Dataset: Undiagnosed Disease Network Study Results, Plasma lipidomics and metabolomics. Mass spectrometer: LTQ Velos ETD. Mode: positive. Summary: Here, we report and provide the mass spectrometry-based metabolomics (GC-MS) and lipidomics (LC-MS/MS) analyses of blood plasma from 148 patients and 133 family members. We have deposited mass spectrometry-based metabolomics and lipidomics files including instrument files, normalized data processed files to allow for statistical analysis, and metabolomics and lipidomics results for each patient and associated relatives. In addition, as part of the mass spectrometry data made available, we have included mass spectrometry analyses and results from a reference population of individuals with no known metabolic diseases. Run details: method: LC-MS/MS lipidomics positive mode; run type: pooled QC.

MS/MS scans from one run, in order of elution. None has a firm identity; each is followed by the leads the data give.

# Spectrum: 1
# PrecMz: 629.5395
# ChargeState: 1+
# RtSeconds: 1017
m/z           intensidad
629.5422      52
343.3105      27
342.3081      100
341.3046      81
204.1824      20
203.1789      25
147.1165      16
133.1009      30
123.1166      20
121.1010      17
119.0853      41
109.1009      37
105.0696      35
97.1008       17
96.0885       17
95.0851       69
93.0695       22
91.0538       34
Tentative composition C41H71O4+. Likely class: Glycerolipids. The selected precursor is its M+2 isotope peak.

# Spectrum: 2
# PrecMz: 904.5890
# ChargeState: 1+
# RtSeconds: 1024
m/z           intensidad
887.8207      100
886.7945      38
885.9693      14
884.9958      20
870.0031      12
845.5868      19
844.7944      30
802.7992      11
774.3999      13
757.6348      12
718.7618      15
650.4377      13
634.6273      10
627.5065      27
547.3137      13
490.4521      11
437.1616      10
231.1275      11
Tentative composition C47H87NO13P+. Some main peaks are unassigned, so the spectrum may be mixed.

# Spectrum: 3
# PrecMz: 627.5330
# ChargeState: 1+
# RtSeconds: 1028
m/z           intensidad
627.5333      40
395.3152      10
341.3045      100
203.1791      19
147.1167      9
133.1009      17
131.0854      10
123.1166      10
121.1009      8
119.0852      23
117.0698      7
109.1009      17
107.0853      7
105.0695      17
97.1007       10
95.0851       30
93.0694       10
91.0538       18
Tentative composition C41H71O4+.
Assigned peaks: 91.0538 C7H7+; 93.0694 C7H9+; 95.0851 C7H11+; 97.1007 C7H13+; 105.0695 C8H9+; 107.0853 C8H11+; 109.1009 C8H13+; 117.0698 C9H9+; 119.0852 C9H11+; 121.1009 C9H13+; 123.1166 C9H15+; 131.0854 C10H11+; 133.1009 C10H13+; 147.1167 C11H15+; 203.1791 C15H23+; 341.3045 C21H41O3+; 395.3152 C24H43O4+; 627.5333 C41H71O4+ (precursor)

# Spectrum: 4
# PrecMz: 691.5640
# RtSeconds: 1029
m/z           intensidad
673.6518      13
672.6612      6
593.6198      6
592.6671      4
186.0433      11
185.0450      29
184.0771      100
Reads as inorganic or metal-containing ion. A better scan would help confirm this.

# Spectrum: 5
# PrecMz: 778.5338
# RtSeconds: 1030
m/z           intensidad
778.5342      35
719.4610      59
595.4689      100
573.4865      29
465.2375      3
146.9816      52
Tentative composition C42H78NNaO8P+. Likely class: Glycerophospholipids.
Assigned peaks: 146.9816 C2H5NaO4P+; 719.4610 C39H69NaO8P+ (C3H9N lost); 778.5342 C42H78NNaO8P+ (precursor)

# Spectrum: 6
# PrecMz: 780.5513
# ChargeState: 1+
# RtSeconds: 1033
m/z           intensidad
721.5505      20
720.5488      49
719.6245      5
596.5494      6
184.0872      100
Tentative composition C44H79NO8P+. Likely class: Glycerophospholipids. A better scan would help confirm this.
Assigned peaks: 184.0872 C13H12O+•

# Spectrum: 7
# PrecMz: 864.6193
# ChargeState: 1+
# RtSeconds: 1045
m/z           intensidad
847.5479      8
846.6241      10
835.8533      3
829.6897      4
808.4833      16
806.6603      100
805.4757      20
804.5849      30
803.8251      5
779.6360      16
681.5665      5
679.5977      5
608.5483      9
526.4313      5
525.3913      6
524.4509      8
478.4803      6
Tentative composition C46H90NO11S+. A better scan would help confirm this. Some main peaks are unassigned, so the spectrum may be mixed.

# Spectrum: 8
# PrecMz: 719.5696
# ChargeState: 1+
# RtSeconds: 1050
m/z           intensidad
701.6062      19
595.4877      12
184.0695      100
Tentative composition C39H80N2O7P+. A better scan would help confirm this.

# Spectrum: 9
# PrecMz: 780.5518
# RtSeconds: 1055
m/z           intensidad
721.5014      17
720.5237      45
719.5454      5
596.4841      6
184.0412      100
The ion is C44H79NO8P+. Some main peaks are unassigned, so the spectrum may be mixed.

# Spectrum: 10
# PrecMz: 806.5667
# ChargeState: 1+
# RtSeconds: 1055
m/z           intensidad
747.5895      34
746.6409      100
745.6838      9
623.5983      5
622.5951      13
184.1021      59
Tentative composition C46H81NO8P+. A better scan would help confirm this. Some main peaks are unassigned, so the spectrum may be mixed.

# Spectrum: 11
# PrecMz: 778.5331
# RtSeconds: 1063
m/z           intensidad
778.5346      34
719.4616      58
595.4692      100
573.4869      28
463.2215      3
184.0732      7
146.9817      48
Tentative composition C42H78NNaO8P+. Likely class: Glycerophospholipids.
Assigned peaks: 146.9817 C2H5NaO4P+; 573.4869 C37H65O4+; 719.4616 C39H69NaO8P+ (C3H9N lost); 778.5346 C42H78NNaO8P+ (precursor)

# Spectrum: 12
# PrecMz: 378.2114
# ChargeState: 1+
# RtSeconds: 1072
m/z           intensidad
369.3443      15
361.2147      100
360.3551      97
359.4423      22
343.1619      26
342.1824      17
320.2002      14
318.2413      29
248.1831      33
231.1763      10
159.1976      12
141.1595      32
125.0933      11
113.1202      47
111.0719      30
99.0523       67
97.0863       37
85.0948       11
Tentative composition C17H32NO8+. A better scan would help confirm this.

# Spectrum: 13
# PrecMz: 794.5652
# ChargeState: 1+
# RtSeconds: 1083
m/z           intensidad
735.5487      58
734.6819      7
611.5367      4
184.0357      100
Tentative composition C45H81NO8P+. A better scan would help confirm this.
Assigned peaks: 184.0357 C4H11NO5P+

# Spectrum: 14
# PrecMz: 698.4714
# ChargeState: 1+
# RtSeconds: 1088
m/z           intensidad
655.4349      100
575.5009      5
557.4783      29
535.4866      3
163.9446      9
The ion is C36H70NNaO8P+. A better scan would help confirm this.

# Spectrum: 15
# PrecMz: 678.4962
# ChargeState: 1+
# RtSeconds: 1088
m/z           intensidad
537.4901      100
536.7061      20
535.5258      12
Tentative composition C36H71NO8P+. The selected precursor is its M+2 isotope peak.

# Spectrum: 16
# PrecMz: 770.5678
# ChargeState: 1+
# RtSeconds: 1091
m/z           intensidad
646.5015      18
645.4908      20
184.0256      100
Tentative composition C43H81NO8P+. A better scan would help confirm this.

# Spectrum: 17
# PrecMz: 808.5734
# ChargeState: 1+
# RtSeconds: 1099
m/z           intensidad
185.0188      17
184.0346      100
Tentative composition C46H81NO8P+. The selected precursor is its M+2 isotope peak.

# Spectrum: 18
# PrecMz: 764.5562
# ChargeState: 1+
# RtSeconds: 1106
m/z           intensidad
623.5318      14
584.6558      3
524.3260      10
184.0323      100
Tentative composition C44H79NO7P+. A better scan would help confirm this.

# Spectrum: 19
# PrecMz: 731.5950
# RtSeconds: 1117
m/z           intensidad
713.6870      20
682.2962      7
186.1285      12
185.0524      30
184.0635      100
Tentatively the lipid SM 36:2;O2 (C41H81N2O6P, [M+H]+). The selected precursor is its M+2 isotope peak.

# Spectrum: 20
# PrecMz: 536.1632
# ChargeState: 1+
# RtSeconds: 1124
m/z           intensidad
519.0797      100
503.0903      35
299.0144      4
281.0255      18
Reads as siloxane background ion. A better scan would help confirm this.

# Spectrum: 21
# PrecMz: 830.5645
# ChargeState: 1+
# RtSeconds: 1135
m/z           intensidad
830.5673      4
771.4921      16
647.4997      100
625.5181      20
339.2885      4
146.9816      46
Ion C46H82NNaO8P+, likely [M+Na]+ of C46H82NO8P; structure open. Likely class: Glycerophospholipids.
Assigned peaks: 146.9816 C2H5NaO4P+; 771.4921 C43H73NaO8P+ (C3H9N lost); 830.5673 C46H82NNaO8P+ (precursor)

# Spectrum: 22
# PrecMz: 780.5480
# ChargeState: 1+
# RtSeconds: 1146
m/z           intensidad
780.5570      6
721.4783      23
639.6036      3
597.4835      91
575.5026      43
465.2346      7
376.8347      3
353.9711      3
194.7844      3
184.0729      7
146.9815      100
Ion C42H80NNaO8P+, likely [M+Na]+ of C42H80NO8P; structure open. Likely class: Glycerophospholipids.
Assigned peaks: 146.9815 C2H5NaO4P+; 575.5026 C37H67O4+; 721.4783 C39H71NaO8P+ (C3H9N lost); 780.5570 C42H80NNaO8P+ (precursor)

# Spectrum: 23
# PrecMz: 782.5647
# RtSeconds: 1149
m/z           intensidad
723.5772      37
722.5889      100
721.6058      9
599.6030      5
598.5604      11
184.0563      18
Tentative composition C44H81NO8P+.

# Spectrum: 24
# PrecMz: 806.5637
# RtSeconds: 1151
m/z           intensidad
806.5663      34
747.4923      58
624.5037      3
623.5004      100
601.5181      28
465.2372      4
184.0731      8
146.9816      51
Tentative composition C44H82NNaO8P+. Likely class: Glycerophospholipids.
Assigned peaks: 146.9816 C2H5NaO4P+; 747.4923 C41H73NaO8P+ (C3H9N lost); 806.5663 C44H82NNaO8P+ (precursor)

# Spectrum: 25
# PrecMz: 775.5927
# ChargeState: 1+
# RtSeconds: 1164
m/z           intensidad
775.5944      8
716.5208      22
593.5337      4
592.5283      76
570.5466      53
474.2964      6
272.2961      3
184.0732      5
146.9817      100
Tentative composition C42H84N2O8P+. Likely class: Glycerophospholipids. A better scan would help confirm this.
Assigned peaks: 184.0732 C5H15NO4P+; 474.2964 C24H45NO6P+; 592.5283 C37H70NO4+; 716.5208 C39H75NO8P+ (C3H9N lost); 775.5944 C42H84N2O8P+ (precursor)
